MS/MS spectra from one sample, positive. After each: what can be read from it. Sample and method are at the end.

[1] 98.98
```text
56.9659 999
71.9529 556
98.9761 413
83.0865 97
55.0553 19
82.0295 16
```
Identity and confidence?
Likely inorganic or metal-containing ion. Elutes at 9.9 min.

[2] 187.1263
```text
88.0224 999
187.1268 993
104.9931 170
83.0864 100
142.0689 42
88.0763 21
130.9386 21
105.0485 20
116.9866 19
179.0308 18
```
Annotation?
Small ions: 83.0864 C6H11+. No formula scored well. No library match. Elutes at 9.9 min.

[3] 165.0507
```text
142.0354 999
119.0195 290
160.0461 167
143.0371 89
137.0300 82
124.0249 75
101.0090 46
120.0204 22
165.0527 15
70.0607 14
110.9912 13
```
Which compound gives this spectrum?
Probably not a sample metabolite as such: magnesium adduct ion, MgC6H9N2O2+. Elutes at 10.0 min.

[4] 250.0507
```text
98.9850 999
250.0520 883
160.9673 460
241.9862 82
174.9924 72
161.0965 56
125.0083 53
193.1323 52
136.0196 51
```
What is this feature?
Likely inorganic or metal-containing ion. Elutes at 10.0 min.

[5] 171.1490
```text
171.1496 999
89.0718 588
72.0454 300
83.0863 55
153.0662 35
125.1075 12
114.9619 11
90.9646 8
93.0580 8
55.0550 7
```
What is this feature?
Small ions: 89.0718 C3H9N2O+, 83.0863 C6H11+, 72.0454 C3H6NO+. No formula scored well. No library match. Elutes at 10.1 min.

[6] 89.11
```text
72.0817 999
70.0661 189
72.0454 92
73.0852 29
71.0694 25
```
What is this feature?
Small ions: 72.0817 C4H10N+. No formula scored well. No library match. Elutes at 10.1 min.

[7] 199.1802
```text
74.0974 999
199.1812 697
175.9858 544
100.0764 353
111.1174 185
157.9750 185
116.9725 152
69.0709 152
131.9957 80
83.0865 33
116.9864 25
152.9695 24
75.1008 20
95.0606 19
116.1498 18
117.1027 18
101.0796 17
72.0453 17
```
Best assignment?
Small ions: 111.1174 C8H15+, 100.0764 C5H10NO+, 74.0974 C4H12N+. No formula scored well. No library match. Elutes at 10.1 min.

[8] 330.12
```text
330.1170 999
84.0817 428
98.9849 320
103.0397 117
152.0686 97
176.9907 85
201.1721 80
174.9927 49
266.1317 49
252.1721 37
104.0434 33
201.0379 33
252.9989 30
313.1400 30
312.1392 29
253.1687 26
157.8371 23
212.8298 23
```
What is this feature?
Small ions: 103.0397 C4H7O3+, 84.0817 C5H10N+. Possible markers: 84.0817 (lysine or pipecolate immonium). No formula scored well. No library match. Elutes at 10.1 min.

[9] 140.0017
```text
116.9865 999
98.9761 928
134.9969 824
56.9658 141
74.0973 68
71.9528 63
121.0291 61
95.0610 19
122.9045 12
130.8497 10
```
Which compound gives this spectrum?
Likely inorganic or metal-containing ion. Elutes at 10.1 min.

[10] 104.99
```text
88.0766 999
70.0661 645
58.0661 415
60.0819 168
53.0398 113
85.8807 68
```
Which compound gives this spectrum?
No formula scored well. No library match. Elutes at 10.2 min.

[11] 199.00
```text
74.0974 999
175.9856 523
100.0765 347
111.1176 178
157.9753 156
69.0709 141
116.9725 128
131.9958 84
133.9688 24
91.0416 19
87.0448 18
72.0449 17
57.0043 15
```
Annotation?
Likely metal adduct ion. Elutes at 10.2 min.

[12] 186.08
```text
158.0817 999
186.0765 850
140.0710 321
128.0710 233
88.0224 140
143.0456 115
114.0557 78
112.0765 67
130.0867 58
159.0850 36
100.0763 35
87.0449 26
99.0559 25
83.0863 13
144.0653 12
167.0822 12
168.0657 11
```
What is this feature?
No formula scored well. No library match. Elutes at 10.2 min.

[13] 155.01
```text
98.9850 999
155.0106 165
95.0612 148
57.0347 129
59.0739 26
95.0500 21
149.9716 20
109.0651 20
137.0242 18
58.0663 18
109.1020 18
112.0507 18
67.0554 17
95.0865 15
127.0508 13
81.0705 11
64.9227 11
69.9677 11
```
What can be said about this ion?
No formula scored well. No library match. Elutes at 10.4 min.

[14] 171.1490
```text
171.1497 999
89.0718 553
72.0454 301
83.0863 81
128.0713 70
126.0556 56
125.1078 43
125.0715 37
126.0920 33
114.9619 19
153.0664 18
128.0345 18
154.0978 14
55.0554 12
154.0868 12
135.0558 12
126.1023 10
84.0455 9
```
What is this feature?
Small ions: 126.0920 C7H12NO+, 125.1078 C7H13N2+, 89.0718 C3H9N2O+, 83.0863 C6H11+, 72.0454 C3H6NO+. No formula scored well. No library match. Elutes at 10.4 min.

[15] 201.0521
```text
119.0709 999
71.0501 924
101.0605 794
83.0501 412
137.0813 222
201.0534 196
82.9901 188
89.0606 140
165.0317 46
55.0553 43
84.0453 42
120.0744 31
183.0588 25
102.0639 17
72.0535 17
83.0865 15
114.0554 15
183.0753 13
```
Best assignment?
Small ions: 119.0709 C5H11O3+, 101.0605 C5H9O2+, 89.0606 C4H9O2+, 83.0501 C5H7O+, 71.0501 C4H7O+. No formula scored well. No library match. Elutes at 10.4 min.

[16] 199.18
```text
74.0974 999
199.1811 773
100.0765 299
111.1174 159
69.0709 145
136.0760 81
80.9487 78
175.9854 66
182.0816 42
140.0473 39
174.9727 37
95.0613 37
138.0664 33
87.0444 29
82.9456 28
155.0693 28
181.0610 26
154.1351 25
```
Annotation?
Small ions: 111.1174 C8H15+, 100.0765 C5H10NO+, 74.0974 C4H12N+, 69.0709 C5H9+. No formula scored well. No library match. Elutes at 10.5 min.

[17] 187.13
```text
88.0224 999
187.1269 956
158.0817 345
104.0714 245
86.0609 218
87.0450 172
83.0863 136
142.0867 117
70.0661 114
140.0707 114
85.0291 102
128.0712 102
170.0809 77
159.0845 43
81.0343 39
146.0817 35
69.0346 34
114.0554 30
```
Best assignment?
Small ions: 142.0867 C7H12NO2+. No formula scored well. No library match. Elutes at 10.5 min.

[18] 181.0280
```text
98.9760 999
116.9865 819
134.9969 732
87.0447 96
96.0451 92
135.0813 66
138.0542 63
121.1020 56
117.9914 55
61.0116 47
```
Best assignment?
Likely inorganic or metal-containing ion. Elutes at 10.5 min.

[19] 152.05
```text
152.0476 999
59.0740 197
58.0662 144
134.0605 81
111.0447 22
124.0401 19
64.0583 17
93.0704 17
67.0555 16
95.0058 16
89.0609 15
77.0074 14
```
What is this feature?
No formula scored well. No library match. Elutes at 10.5 min.

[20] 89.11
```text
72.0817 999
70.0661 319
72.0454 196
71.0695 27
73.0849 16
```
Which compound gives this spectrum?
Small ions: 72.0817 C4H10N+. No formula scored well. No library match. Elutes at 10.6 min.

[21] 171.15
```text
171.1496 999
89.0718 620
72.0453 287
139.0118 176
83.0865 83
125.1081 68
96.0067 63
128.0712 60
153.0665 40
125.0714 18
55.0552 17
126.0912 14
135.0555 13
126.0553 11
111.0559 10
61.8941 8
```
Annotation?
Small ions: 125.1081 C7H13N2+, 89.0718 C3H9N2O+, 83.0865 C6H11+, 72.0453 C3H6NO+. No formula scored well. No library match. Elutes at 10.6 min.

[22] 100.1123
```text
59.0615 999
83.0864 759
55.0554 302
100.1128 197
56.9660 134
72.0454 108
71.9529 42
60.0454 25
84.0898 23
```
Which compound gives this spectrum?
Small ions: 83.0864 C6H11+. No formula scored well. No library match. Elutes at 10.6 min.

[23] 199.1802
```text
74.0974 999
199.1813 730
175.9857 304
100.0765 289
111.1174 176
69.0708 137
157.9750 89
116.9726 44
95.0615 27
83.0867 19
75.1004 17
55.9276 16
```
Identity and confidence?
Small ions: 111.1174 C8H15+, 100.0765 C5H10NO+, 74.0974 C4H12N+, 69.0708 C5H9+. No formula scored well. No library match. Elutes at 10.6 min.

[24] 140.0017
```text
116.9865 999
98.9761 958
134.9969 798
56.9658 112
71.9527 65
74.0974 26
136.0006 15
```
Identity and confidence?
Likely inorganic or metal-containing ion. Elutes at 10.7 min.

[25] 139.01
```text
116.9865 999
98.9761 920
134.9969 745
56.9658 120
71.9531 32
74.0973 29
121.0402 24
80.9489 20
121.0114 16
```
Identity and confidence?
Likely inorganic or metal-containing ion. Elutes at 10.7 min.

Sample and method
Species: Geodermatophilaceae_bacterium
Mass spectrometer: Q Exactive
Study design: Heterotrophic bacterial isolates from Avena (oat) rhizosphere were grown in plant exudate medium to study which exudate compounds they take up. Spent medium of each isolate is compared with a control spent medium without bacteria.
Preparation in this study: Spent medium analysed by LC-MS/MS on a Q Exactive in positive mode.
Material: spent medium
Method: Q Exactive, positive mode, LC-MS/MS
Strain: URHB0062
Treatment: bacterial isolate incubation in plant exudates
Study: Avena isolates exudates uptake
